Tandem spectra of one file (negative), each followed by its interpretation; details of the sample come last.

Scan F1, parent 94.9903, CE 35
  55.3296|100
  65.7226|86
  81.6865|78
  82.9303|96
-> Ion formula probably CH4O3P-. This scan alone may not settle the call. Some main peaks are unassigned, so the spectrum may be mixed. The spectrum may be mixed. RT 139 s.

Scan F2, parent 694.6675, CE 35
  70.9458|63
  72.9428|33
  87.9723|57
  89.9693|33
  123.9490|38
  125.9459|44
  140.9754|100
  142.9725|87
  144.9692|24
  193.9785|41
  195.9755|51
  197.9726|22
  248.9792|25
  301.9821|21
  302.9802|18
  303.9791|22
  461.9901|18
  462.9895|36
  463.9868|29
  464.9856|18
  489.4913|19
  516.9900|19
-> Reads as inorganic or metal-containing ion. (p = 0.80) The spectrum may be mixed. RT 135 s.

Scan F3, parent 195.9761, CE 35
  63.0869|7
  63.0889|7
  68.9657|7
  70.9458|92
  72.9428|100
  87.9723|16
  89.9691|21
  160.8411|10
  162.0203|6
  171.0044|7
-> Reads as inorganic or metal-containing ion. (p = 0.80). RT 132 s.

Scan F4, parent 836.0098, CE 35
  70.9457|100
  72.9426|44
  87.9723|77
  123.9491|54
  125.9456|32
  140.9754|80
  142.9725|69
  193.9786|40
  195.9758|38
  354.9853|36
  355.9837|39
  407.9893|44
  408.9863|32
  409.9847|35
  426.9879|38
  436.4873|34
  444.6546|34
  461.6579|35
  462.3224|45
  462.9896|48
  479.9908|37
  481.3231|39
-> Reads as multiply charged ion. Another ion of the same compound would help confirm this. (p = 0.90) The spectrum may be mixed. RT 135 s.

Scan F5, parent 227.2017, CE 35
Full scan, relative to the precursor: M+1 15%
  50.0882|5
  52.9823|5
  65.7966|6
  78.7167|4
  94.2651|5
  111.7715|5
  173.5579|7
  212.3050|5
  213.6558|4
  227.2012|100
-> Ion formula probably C14H27O2-. This scan alone may not settle the call. RT 135 s.

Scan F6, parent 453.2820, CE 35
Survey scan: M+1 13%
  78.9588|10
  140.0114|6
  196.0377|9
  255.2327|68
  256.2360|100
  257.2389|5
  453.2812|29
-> Ion formula C21H43NO7P-; adduct and structure open. The selected precursor is its M+1 isotope peak. RT 126 s.

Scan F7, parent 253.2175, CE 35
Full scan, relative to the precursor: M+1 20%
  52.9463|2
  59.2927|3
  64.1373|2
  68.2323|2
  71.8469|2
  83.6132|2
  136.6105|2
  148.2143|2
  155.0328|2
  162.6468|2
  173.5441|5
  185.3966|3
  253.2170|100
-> Ion formula probably C16H29O2-. This scan alone may not settle the call. RT 126 s.

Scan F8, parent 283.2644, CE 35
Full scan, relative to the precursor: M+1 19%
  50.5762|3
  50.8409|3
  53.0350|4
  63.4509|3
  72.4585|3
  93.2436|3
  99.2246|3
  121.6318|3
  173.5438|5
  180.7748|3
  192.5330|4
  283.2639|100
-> Ion formula probably C18H35O2-. This scan alone may not settle the call. RT 122 s.

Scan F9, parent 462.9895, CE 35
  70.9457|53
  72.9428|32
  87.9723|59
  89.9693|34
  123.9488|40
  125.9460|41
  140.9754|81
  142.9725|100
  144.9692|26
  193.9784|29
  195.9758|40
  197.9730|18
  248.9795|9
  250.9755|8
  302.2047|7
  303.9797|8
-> Reads as inorganic or metal-containing ion. (p = 0.80). RT 134 s.

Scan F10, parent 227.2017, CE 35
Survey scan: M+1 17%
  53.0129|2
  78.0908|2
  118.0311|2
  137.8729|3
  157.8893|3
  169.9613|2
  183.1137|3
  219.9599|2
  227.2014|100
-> Ion formula probably C14H27O2-. RT 140 s.

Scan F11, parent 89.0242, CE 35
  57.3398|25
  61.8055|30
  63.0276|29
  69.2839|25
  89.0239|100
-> Ion formula probably C3H5O3-. This scan alone may not settle the call. Some main peaks are unassigned, so the spectrum may be mixed. RT 135 s.

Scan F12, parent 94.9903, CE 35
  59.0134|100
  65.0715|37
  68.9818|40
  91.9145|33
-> Ion formula C2H4ClO2-; adduct and structure open. This scan alone may not settle the call. RT 133 s.

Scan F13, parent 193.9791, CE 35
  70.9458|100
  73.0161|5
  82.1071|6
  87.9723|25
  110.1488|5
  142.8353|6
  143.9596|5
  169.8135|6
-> Reads as inorganic or metal-containing ion. (p = 0.65). RT 128 s.

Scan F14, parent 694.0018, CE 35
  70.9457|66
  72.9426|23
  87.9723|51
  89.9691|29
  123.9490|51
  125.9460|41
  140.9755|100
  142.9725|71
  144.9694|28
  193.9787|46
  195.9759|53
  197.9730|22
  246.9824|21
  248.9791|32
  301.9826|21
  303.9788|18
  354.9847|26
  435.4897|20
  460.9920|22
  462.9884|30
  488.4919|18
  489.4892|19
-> Reads as inorganic or metal-containing ion. (p = 0.80) The spectrum may be mixed. RT 130 s.

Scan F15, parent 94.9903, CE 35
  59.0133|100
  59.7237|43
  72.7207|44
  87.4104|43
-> Ion formula C2H4ClO2-; adduct and structure open. This scan alone may not settle the call. RT 127 s.

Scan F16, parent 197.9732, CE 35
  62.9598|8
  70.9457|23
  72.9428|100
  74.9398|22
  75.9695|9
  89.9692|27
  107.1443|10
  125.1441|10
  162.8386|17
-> Reads as inorganic or metal-containing ion. (p = 0.80). RT 135 s.

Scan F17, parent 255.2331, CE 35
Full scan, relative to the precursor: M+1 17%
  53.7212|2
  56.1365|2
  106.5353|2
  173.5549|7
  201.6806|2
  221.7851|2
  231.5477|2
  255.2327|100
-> Ion formula probably C16H31O2-. This scan alone may not settle the call. RT 126 s.

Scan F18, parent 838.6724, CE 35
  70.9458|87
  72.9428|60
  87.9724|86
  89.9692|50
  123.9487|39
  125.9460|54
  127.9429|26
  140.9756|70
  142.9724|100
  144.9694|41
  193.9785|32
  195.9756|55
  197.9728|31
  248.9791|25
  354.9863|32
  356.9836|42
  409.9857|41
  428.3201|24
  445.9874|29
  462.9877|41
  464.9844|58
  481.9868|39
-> Reads as multiply charged ion. Another ion of the same compound would help confirm this. (p = 0.90) The spectrum may be mixed. RT 136 s.

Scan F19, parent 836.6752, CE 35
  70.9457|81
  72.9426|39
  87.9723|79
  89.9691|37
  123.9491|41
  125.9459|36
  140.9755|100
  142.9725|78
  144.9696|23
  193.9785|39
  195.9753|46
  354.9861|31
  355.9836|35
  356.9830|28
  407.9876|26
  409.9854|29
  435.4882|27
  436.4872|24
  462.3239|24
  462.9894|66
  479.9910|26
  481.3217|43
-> Reads as multiply charged ion. Another ion of the same compound would help confirm this. (p = 0.90) The spectrum may be mixed. RT 132 s.

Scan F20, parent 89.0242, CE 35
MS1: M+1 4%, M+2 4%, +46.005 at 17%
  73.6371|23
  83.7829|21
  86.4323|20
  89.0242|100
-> Ion formula probably C3H5O3-. This scan alone may not settle the call. RT 140 s.

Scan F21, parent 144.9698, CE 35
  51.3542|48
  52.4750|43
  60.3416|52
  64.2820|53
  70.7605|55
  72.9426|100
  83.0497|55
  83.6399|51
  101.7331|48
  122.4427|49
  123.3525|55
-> Reads as inorganic or metal-containing ion. This scan alone may not settle the call. (p = 0.78). RT 135 s.

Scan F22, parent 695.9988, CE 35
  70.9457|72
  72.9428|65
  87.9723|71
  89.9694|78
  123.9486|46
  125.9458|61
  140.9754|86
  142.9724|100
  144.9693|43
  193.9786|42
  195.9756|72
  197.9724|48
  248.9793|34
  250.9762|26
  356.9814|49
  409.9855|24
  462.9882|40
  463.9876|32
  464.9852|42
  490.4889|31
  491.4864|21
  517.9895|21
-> Reads as inorganic or metal-containing ion. (p = 0.80) The spectrum may be mixed. RT 134 s.

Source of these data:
Organism or sample type: Vibrio cholerae
Acquired on: Thermo Fusion Orbitrap
Strain: N16961 background
Method: hilic neg
Material: bacterial cells
Run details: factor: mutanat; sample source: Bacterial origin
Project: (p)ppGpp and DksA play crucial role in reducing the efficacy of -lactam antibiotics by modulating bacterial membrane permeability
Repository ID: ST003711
